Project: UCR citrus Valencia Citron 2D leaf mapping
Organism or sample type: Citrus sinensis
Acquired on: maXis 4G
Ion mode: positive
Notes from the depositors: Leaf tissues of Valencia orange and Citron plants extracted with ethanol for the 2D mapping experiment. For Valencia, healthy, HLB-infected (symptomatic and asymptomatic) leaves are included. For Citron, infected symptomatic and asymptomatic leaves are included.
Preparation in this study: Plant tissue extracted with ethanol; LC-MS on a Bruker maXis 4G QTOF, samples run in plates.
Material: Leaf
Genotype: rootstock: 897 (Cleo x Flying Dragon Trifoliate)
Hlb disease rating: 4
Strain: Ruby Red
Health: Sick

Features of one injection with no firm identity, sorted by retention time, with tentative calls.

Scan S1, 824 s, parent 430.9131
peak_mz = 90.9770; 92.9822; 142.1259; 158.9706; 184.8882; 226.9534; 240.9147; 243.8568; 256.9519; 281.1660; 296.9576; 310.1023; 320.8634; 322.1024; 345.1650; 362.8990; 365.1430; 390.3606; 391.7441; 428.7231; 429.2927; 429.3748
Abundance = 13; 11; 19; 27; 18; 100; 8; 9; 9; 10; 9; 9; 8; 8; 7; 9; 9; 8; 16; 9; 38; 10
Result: Reads as inorganic or metal-containing ion. A better scan would help confirm this.

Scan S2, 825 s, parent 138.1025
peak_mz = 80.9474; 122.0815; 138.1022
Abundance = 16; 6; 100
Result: Best ion formula, uncertain: C7H12N3+.

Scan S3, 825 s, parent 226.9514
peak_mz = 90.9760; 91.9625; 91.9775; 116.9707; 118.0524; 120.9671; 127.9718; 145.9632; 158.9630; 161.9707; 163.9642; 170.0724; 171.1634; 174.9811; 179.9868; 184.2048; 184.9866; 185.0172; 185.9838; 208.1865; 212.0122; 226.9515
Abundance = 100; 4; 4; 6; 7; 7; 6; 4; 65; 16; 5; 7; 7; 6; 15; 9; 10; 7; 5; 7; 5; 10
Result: Reads as inorganic or metal-containing ion.
